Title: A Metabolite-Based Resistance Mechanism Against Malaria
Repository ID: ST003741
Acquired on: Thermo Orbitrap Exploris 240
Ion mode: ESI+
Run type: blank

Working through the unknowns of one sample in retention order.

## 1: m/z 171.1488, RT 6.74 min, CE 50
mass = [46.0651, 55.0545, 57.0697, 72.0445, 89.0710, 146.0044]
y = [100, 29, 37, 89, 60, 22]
assignment = ["C2H8N+", "C4H7+", "C4H9+", "C3H6NO+ (loss of C6H13N)", "C3H9N2O+ (loss of C6H10)", ""]
ID: Likely 3-Cyclohexyl-1,1-dimethylurea, CN(C)C(=O)NC1CCCCC1 (C9H18N2O, [M+H]+). Class: Organic carbonic acids and derivatives. Confidence 0.90.
Candidates for C9H18N2O [M+H]+, with the chance of each: 3-Cyclohexyl-1,1-dimethylurea, CN(C)C(=O)NC1CCCCC1 (0.90); none of these (0.10)

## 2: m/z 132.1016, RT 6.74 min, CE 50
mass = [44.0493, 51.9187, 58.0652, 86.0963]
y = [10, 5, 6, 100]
assignment = ["C2H6N+ (loss of C4H8O2)", "", "C3H8N+ (loss of C3H6O2)", "C5H12N+ (loss of CH2O2)"]
ID: C6H14NO2+; most likely C6H13NO2 as [M+H]+. No structure assigned. Class: Carboxylic acids and derivatives. Confidence 0.82.

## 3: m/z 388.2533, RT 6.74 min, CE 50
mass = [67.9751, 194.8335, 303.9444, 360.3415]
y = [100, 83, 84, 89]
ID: Tentative composition C16H38NO9+. This scan alone may not settle the call. Much of the strong signal is not assigned to this ion. The spectrum may be mixed.

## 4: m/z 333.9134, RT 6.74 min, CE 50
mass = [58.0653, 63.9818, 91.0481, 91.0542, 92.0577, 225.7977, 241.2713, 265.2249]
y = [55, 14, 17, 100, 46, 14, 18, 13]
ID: Unknown. The spectrum may be mixed.

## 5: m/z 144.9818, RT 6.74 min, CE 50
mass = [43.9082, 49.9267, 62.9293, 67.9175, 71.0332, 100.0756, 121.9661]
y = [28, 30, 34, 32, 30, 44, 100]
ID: Likely inorganic or metal-containing ion. Confidence 0.65. The spectrum may be mixed.

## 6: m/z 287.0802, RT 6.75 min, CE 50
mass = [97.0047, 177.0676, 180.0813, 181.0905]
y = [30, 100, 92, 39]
assignment = ["CH6O3P+", "C7H14O3P+", "", ""]
ID: C9H21O6P2+; most likely C9H20O6P2 as [M+H]+. No structure assigned. This scan alone may not settle the call. Confidence 0.77.
Candidates for C9H20O6P2 [M+H]+, with the chance of each: CCC1(COP(C)(=O)OC)COP(C)(=O)OC1 (0.38); none of these (0.62)

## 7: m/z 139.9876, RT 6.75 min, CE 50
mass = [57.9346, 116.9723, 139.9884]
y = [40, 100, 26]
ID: Likely inorganic or metal-containing ion. This scan alone may not settle the call. Confidence 0.78.

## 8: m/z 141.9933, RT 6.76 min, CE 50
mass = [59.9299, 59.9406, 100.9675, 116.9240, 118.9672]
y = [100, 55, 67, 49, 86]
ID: Likely inorganic or metal-containing ion. Confidence 0.65. The spectrum may be mixed.

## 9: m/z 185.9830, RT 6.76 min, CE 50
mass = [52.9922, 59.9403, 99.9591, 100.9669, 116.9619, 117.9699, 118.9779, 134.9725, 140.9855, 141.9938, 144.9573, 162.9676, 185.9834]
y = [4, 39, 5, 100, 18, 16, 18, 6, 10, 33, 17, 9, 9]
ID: Likely inorganic or metal-containing ion. Confidence 0.80.

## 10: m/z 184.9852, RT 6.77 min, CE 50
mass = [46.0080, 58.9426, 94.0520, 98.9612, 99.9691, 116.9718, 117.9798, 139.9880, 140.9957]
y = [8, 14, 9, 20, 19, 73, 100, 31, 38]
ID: Likely inorganic or metal-containing ion. Confidence 0.80.

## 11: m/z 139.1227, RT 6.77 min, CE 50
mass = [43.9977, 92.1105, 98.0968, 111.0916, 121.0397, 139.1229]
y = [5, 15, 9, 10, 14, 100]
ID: Ion formula C8H15N2+; adduct and structure open.

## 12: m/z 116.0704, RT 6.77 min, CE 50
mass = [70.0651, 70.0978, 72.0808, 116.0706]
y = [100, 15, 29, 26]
assignment = ["C4H8N+ (loss of CH2O2)", "", "C4H10N+ (loss of CO2)", "precursor"]
ID: C5H10NO2+; most likely C5H9NO2 as [M+H]+. No structure assigned. Confidence 0.73.
Candidates for C5H9NO2 [M+H]+, with the chance of each: Proline, O=C(O)C1CCCN1 (0.26); 3-amino-4,4-dimethyloxetan-2-one, CC1(C)OC(=O)C1N (0.04); Allylglycine, C=CCC(N)C(=O)O (0.03); none of these (0.67)

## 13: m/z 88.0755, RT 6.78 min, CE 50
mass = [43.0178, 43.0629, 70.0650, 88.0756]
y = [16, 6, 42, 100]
assignment = ["C2H3O+ (loss of C2H7N)", "", "C4H8N+ (loss of H2O)", "precursor"]
ID: C4H10NO+; most likely C4H9NO as [M+H]+. No structure assigned. Confidence 0.76.
Candidates for C4H9NO [M+H]+, with the chance of each: 2-(1-Aziridinyl)ethanol, OCCN1CC1 (0.25); none of these (0.75)

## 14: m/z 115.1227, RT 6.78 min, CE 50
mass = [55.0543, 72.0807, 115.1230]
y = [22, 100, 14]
assignment = ["C4H7+ (loss of C2H8N2)", "C4H10N+ (loss of C2H5N)", "precursor"]
ID: C6H15N2+; most likely C6H14N2 as [M+H]+. No structure assigned. Confidence 0.74.
Candidates for C6H14N2 [M+H]+, with the chance of each: 2,4,5-trimethylimidazolidine, CC1NC(C)C(C)N1 (0.05); 2-methyl-1,3-diazepane, CC1NCCCCN1 (0.04); N'-ethenylbutane-1,4-diamine, C=CNCCCCN (0.04); 2-(aziridin-1-yl)-2-methylpropan-1-amine, CC(C)(CN)N1CC1 (0.03); none of these (0.84)

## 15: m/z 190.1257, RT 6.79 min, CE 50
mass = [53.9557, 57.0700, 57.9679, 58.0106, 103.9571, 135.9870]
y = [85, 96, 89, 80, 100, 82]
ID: Tentative composition C9H20NOS+. Much of the strong signal is not assigned to this ion.

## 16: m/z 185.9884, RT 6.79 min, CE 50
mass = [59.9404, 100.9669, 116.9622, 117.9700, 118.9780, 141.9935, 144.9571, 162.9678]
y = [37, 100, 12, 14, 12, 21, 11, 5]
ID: Likely inorganic or metal-containing ion. Confidence 0.80. The spectrum may be mixed.

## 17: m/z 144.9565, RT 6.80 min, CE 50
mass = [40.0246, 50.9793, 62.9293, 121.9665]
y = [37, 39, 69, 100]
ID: Likely inorganic or metal-containing ion. Confidence 0.65.

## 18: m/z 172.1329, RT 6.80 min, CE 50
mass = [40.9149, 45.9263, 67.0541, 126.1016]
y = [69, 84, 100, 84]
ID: Ion formula C9H18NO2+; adduct and structure open. Much of the strong signal is not assigned to this ion.

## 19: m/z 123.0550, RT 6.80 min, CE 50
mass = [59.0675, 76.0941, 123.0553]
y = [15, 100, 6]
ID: Tentative composition C6H7N2O+. Much of the strong signal is not assigned to this ion. The spectrum may be mixed.

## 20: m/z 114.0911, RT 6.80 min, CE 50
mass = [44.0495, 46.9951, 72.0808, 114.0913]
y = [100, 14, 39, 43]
assignment = ["C2H6N+ (loss of C4H6O)", "", "C4H10N+ (loss of C2H2O)", "precursor"]
ID: C6H12NO+; most likely C6H11NO as [M+H]+. No structure assigned. Confidence 0.72. The spectrum may be mixed.
Candidates for C6H11NO [M+H]+, with the chance of each: 1-(2,3-dimethylaziridin-1-yl)ethanone, CC(=O)N1C(C)C1C (0.18); 1-(2,2-dimethylaziridin-1-yl)ethanone, CC(=O)N1CC1(C)C (0.08); N-acetylpyrrolidine, CC(=O)N1CCCC1 (0.06); none of these (0.68)

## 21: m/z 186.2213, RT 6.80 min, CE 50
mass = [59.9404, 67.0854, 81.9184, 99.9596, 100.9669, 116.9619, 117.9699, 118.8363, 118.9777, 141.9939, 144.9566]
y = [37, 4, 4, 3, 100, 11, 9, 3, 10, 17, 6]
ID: Tentative composition C12H28N+. This scan alone may not settle the call. Much of the strong signal is not assigned to this ion. The spectrum may be mixed.

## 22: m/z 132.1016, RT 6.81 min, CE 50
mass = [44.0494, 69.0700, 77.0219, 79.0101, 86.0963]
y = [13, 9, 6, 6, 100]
assignment = ["C2H6N+ (loss of C4H8O2)", "C5H9+ (loss of CH5NO2)", "", "", "C5H12N+ (loss of CH2O2)"]
ID: C6H14NO2+; most likely C6H13NO2 as [M+H]+. No structure assigned. Confidence 0.76.
Candidates for C6H13NO2 [M+H]+, with the chance of each: Leucine, CC(C)CC(N)C(=O)O (0.26); none of these (0.74)

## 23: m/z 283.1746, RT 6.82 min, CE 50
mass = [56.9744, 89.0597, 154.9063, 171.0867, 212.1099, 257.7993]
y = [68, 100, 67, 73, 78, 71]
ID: [M+H]+ of C12H26O7; best candidate, uncertain: Hexaethylene glycol, OCCOCCOCCOCCOCCOCCO. Much of the strong signal is not assigned to this ion.

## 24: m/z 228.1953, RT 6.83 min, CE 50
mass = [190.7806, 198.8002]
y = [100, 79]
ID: Tentative composition C13H26NO2+. This scan alone may not settle the call. The spectrum may be mixed.

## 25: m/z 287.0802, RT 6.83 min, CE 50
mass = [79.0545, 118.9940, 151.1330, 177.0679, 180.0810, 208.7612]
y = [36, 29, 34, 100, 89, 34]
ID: Tentative composition C9H21O6P2+. This scan alone may not settle the call.
